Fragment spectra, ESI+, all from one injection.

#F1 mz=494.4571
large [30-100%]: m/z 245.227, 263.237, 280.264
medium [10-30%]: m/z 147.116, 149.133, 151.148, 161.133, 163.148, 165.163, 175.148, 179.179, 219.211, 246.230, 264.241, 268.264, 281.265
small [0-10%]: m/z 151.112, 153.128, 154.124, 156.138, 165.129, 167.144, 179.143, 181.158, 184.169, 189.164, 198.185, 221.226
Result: Likely formula C31H59NO3 ([M+H]+, ion C31H60NO3+). Observed at 408 s.
Ranked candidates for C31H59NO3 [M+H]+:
  CCCCCCCCCCCCC(=O)OC(CC=CCCCCCCCC(N)=O)CCCCCC (in silico) 0.13
  other 0.87

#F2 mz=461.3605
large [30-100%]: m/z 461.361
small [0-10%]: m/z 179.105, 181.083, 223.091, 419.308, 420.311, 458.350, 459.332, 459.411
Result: Best ion formula, uncertain: C27H50NaO4+. This ion alone may not settle the call. Observed at 410 s.

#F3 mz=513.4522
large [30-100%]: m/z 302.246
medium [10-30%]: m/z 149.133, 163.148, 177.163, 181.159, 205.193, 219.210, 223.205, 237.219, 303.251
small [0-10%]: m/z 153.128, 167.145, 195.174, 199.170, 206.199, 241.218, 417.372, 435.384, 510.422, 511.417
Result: Likely formula C31H60O5 ([M+H]+, ion C31H61O5+). Likely class: Fatty Acyls. Observed at 410 s.

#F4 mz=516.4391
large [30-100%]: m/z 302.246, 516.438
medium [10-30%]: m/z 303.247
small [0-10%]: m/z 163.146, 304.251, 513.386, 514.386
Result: Likely formula C31H59NO3 ([M+Na]+, ion C31H59NNaO3+). This ion alone may not settle the call. Observed at 411 s.

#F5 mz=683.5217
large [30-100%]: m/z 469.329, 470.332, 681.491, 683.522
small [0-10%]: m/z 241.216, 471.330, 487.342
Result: [M+Na]+ of C41H72O6; a weak lead is cholic acid-C17:0, CCCCCCCCCCCCCCCCC(=O)OC1CCC2(C)C(C1)CC(O)C1C2CC(O)C2(C)C(C(C)CCC(=O)O)CCC12 or something close to it. This ion alone may not settle the call. Observed at 412 s.

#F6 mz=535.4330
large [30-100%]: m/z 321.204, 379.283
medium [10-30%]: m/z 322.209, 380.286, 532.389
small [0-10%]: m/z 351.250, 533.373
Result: Likely formula C31H60O5 ([M+Na]+, ion C31H60NaO5+). This ion alone may not settle the call. Observed at 413 s.

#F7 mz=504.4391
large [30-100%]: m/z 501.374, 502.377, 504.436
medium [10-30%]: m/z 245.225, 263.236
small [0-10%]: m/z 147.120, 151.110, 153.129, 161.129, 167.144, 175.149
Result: The ion is C30H59NNaO3+. This ion alone may not settle the call. Observed at 413 s.

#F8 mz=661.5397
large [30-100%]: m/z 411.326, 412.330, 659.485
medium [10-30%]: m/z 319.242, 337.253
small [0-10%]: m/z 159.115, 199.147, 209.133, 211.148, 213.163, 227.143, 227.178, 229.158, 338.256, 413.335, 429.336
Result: The ion is C41H73O6+. A better scan would help confirm this. Some main peaks are unassigned, so the spectrum may be mixed. Observed at 414 s.

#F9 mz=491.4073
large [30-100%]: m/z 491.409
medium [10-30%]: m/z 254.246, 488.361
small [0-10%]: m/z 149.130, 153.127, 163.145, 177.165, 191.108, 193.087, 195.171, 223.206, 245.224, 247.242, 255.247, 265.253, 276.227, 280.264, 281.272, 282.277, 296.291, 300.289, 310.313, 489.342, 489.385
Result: The ion is C29H56NaO4+. This ion alone may not settle the call. Observed at 416 s.

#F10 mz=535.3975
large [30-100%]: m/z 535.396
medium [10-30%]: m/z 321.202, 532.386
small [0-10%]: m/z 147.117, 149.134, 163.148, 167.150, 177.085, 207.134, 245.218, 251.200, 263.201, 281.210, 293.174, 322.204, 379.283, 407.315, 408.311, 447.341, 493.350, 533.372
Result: The ion is C30H56NaO6+. A better scan would help confirm this. Observed at 418 s.

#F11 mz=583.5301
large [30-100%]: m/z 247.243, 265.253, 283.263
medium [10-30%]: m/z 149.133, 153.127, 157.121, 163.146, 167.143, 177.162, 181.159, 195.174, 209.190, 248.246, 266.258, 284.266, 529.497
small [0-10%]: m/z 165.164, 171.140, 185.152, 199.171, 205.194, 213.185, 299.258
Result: Losses from the precursor: 3 H2O to 529.497. [M+H]+ of C36H70O5; a weak lead is 12-(12-hydroxyoctadecanoyloxy)octadecanoic acid, CCCCCCC(O)CCCCCCCCCCC(=O)OC(CCCCCC)CCCCCCCCCCC(=O)O or something close to it. Observed at 419 s.
Ranked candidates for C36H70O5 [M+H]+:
  12-(12-hydroxyoctadecanoyloxy)octadecanoic acid, CCCCCCC(O)CCCCCCCCCCC(=O)OC(CCCCCC)CCCCCCCCCCC(=O)O 0.23
  12-(7-hydroxyoctadecanoyloxy)octadecanoic acid, CCCCCCCCCCCC(O)CCCCCC(=O)OC(CCCCCC)CCCCCCCCCCC(=O)O 0.08
  2-(12-hydroxyoctadecanoyloxy)octadecanoic acid, CCCCCCCCCCCCCCCCC(OC(=O)CCCCCCCCCCC(O)CCCCCC)C(=O)O 0.08
  2-(18-hydroxyoctadecanoyloxy)octadecanoic acid, CCCCCCCCCCCCCCCCC(OC(=O)CCCCCCCCCCCCCCCCCO)C(=O)O 0.04
  other 0.57

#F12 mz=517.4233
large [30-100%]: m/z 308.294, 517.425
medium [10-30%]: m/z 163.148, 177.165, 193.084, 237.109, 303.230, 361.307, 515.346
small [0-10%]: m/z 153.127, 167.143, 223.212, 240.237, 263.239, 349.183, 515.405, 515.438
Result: Likely formula C31H58O4 ([M+Na]+, ion C31H58NaO4+). This ion alone may not settle the call. Observed at 424 s.

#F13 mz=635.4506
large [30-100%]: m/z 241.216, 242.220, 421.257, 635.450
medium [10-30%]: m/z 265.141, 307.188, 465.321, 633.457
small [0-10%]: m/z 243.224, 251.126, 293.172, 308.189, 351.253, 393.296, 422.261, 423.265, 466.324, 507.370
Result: Best ion formula, uncertain: C35H64NaO8+. Observed at 426 s.

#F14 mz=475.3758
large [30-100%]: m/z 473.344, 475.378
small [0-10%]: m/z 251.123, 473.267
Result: The ion is C28H52NaO4+. This ion alone may not settle the call. Some main peaks are unassigned, so the spectrum may be mixed. Observed at 426 s.

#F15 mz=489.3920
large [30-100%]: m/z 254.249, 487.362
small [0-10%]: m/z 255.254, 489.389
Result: The ion is C29H54NaO4+. This ion alone may not settle the call. Some main peaks are unassigned, so the spectrum may be mixed. Observed at 427 s.

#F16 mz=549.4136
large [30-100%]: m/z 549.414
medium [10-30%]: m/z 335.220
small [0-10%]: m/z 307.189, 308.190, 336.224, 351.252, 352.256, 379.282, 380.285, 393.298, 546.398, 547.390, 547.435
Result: Likely formula C31H58O6 ([M+Na]+, ion C31H58NaO6+). Likely class: Glycerolipids. A better scan would help confirm this. Observed at 429 s.

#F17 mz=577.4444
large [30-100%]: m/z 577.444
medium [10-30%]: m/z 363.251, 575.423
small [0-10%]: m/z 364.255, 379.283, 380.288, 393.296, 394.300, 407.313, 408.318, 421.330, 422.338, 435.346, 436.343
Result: The ion is C33H62NaO6+. A better scan would help confirm this. Observed at 429 s.

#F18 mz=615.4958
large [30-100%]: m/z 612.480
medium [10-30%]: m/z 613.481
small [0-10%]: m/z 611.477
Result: Best ion formula, uncertain: C37H68NaO5+. This ion alone may not settle the call. Some main peaks are unassigned, so the spectrum may be mixed. Observed at 431 s.

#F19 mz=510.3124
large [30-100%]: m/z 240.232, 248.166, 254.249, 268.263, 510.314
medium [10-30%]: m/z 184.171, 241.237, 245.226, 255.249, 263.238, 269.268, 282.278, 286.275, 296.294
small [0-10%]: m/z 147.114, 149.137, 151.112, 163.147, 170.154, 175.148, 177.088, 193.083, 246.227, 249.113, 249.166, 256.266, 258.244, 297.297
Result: By mass alone: 170.154 C10H20NO+, 151.112 C10H15O+. Formula: undetermined. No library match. Observed at 444 s.

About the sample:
Mass spectrometer: maXis
Study design: Synthetic mixtures of acyl esters were made by esterification with fatty acids of different chain lengths and analysed by LC-MS/MS to create reference MS/MS spectra. These spectra support reverse metabolomics searches of public data. No biological comparison is designed.
Preparation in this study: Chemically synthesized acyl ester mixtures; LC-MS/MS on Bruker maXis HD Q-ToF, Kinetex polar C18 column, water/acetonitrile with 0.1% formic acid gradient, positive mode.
Sample: method: LC-MS/MS, maXis Q-ToF, positive mode; run type: standard; material: synthetic acyl ester mixture with fatty acid C13:0
Dataset: Synthetic mixtures of acyl esters
